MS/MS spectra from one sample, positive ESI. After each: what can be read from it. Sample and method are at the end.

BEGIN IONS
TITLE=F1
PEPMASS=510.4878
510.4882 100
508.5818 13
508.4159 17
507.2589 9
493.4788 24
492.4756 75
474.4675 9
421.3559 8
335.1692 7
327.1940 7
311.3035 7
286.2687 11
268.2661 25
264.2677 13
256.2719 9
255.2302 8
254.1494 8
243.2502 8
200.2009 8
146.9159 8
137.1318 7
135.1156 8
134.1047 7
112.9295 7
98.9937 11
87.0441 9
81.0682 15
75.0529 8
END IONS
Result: Best ion formula, uncertain: C32H64NO3+. Eluted at 547 s.

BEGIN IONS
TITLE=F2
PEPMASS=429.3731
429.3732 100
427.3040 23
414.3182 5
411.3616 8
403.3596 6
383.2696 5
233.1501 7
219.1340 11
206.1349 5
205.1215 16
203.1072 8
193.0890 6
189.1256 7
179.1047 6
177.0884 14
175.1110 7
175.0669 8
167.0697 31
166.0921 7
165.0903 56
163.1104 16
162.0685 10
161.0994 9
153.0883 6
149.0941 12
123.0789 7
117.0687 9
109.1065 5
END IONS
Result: The ion is C29H49O2+. Eluted at 547 s.

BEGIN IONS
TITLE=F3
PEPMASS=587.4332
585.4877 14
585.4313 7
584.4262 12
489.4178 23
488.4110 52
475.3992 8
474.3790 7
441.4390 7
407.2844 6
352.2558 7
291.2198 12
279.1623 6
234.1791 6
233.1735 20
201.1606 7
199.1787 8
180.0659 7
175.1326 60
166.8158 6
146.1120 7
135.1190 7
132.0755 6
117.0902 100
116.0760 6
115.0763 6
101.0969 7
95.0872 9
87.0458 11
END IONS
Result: Low-mass fragments fit 115.0763 C6H11O2+, 101.0969 C6H13O+. Eluted at 547 s.

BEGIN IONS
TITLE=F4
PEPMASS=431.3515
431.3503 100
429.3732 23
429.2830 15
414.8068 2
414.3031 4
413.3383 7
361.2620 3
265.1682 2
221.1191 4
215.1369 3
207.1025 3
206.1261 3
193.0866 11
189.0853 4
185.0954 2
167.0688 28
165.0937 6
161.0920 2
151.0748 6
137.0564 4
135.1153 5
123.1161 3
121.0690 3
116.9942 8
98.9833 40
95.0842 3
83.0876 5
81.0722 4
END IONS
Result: Best ion formula, uncertain: C28H47O3+. Eluted at 548 s.

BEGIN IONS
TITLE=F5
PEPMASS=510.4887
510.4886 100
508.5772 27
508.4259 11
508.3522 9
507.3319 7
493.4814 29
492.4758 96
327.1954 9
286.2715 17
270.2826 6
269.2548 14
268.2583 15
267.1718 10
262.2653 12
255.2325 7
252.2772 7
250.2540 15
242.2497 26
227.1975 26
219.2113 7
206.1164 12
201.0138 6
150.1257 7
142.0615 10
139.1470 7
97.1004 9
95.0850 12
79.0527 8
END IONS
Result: The ion is C32H64NO3+. Eluted at 548 s.

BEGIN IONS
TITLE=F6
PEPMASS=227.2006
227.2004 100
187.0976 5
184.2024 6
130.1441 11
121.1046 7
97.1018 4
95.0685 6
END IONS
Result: Best ion formula, uncertain: C14H27O2+. This scan alone may not settle the call. Eluted at 548 s.

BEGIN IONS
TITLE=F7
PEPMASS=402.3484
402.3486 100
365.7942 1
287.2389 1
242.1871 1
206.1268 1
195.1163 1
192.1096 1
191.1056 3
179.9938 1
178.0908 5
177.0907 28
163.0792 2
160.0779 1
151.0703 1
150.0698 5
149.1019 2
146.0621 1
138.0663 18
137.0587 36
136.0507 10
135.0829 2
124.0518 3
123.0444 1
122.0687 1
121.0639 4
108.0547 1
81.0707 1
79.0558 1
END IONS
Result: Formula candidates: C23H49NO2P+, score 0.09. Eluted at 549 s.

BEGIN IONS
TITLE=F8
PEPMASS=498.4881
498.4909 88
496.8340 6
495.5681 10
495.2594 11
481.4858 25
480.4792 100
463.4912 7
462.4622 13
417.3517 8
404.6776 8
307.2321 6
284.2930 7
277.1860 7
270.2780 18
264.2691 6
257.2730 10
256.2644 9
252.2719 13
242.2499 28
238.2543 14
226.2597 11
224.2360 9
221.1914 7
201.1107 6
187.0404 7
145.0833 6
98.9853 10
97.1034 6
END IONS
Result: C31H64NO3+; most likely C31H63NO3 as [M+H]+. No structure assigned. Estimated probability 0.92. Eluted at 549 s.
Peak formulas, by exact mass: 224.2360: C15H30N+ | 256.2644: C16H34NO+ | 264.2691: C18H34N+ | 270.2780: C17H36NO+ | 284.2930: C18H38NO+ | 462.4622: C31H60NO+ | 480.4792: C31H62NO2+ | 498.4909: C31H64NO3+ precursor

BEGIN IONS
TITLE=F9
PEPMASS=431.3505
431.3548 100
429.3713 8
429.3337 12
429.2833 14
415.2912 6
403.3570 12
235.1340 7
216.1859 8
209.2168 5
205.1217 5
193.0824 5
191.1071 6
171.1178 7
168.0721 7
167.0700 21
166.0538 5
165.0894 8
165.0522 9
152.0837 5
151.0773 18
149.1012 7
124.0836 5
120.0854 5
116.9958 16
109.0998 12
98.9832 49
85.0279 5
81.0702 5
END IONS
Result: Losses from the precursor: CO to 403.3570. Low-mass fragments fit 85.0279 C4H5O2+, 81.0702 C6H9+. Eluted at 549 s.

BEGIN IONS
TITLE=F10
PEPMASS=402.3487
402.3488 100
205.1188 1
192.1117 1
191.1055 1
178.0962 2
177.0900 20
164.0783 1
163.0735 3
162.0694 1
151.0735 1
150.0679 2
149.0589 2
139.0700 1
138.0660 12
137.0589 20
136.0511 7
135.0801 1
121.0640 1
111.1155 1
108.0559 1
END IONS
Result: Formula candidates: C25H44N3O+, score 0.26; C23H49NO2P+, score 0.09. Eluted at 551 s.

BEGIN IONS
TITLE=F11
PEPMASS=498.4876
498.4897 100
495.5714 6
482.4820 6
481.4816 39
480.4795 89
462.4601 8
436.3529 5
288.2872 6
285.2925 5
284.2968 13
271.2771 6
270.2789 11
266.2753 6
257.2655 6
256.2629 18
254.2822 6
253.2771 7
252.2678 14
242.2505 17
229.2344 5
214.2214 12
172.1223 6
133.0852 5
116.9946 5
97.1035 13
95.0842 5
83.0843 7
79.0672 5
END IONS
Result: Probably Cer 31:0;O2, C31H63NO3, as [M+H]+. Estimated probability 0.75. Eluted at 551 s.
Peak formulas, by exact mass: 83.0843: C6H11+ | 95.0842: C7H11+ | 252.2678: C17H34N+ | 254.2822: C17H36N+ | 256.2629: C16H34NO+ | 270.2789: C17H36NO+ | 288.2872: C17H38NO2+ | 480.4795: C31H62NO2+ | 498.4897: C31H64NO3+ precursor

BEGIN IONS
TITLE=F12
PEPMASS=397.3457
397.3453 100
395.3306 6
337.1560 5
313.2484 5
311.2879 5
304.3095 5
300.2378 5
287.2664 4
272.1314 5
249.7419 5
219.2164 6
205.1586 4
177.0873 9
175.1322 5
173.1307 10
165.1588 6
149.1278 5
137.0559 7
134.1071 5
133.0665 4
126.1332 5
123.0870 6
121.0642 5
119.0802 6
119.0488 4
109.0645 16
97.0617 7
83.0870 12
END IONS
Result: Best ion formula, uncertain: C28H45O+. Eluted at 551 s.

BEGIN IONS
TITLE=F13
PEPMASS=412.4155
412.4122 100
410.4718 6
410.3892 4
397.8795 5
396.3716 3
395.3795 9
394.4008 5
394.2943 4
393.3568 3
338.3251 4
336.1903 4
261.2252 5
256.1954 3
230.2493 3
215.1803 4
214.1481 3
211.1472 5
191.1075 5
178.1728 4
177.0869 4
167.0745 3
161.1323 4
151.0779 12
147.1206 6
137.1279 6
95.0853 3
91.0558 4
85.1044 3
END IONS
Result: The ion is C26H54NO2+. This scan alone may not settle the call. Eluted at 552 s.

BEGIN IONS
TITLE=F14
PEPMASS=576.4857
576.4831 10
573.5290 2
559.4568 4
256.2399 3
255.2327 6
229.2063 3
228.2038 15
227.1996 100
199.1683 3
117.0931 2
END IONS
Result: [M+NH4]+ of C32H62O7; a weak lead is CCCCCCCCCCCC(=O)OCCOCCOCCOCCOC(=O)CCCCCCCCCCC or something close to it. Class: Glycerolipids. Estimated probability 0.65. Eluted at 552 s.
Peak formulas, by exact mass: 227.1996: C14H27O2+ | 255.2327: C16H31O2+ | 559.4568: C32H63O7+ | 576.4831: C32H66NO7+ precursor
Chance of each structure for C32H62O7 [M+NH4]+: CCCCCCCCCCCC(=O)OCCOCCOCCOCCOC(=O)CCCCCCCCCCC (0.65) | not listed (0.35)

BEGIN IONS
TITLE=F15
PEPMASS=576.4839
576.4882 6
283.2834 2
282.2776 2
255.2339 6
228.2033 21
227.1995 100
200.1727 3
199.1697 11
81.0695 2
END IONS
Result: [M+NH4]+ of C32H62O7; a weak lead is CCCCCCCCCCCC(=O)OCCOCCOCCOCCOC(=O)CCCCCCCCCCC or something close to it. Estimated probability 0.63. Eluted at 552 s.
Peak formulas, by exact mass: 199.1697: C12H23O2+ | 227.1995: C14H27O2+ | 576.4882: C32H66NO7+ precursor
Chance of each structure for C32H62O7 [M+NH4]+: CCCCCCCCCCCC(=O)OCCOCCOCCOCCOC(=O)CCCCCCCCCCC (0.63) | not listed (0.37)

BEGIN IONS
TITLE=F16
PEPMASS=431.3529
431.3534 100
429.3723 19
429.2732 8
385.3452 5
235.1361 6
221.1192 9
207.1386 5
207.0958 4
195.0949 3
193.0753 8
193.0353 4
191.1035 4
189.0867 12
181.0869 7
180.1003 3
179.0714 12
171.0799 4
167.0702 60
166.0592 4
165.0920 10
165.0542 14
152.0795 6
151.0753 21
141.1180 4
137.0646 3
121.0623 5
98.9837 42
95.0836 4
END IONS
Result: Best ion formula, uncertain: C28H47O3+. Eluted at 553 s.

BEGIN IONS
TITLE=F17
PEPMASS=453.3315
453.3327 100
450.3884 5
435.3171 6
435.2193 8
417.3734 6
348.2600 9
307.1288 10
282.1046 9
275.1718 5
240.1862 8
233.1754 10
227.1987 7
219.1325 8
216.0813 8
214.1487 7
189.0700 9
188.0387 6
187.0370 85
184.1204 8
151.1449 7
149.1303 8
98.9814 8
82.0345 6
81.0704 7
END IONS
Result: Best ion formula, uncertain: C28H46NaO3+. This ion alone may not settle the call. Estimated probability 0.75. Eluted at 554 s.
Peak formulas, by exact mass: 81.0704: C6H9+ | 227.1987: C14H27O2+ | 453.3327: C28H46NaO3+ precursor

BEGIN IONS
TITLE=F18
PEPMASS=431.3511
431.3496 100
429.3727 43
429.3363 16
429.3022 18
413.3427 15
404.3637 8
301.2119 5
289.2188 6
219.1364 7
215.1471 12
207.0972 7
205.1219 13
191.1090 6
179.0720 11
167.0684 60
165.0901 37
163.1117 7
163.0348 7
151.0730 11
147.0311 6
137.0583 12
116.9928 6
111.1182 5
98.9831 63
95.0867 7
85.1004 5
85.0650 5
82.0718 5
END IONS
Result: Best ion formula, uncertain: C28H47O3+. This scan alone may not settle the call. Eluted at 554 s.

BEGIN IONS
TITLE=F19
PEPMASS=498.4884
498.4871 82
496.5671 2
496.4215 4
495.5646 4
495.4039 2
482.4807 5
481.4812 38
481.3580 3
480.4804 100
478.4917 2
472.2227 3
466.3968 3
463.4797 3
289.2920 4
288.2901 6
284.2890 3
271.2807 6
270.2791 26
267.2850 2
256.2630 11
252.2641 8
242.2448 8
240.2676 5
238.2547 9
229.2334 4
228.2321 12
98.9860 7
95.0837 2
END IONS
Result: The ion is C31H64NO3+. This scan alone may not settle the call. Eluted at 555 s.

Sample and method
Species: Homo sapiens
Instrument: maXis impact HD
Study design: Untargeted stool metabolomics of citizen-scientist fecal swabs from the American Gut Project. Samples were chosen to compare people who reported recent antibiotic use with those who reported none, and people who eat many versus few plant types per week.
Extract: 90% ethanol-water
Method: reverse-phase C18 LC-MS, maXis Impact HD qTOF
Material: stool (fecal swab)
Dataset: American Gut Phase 1 - Metabolomics
Keywords: human, stool, fecal, metabolome
Repository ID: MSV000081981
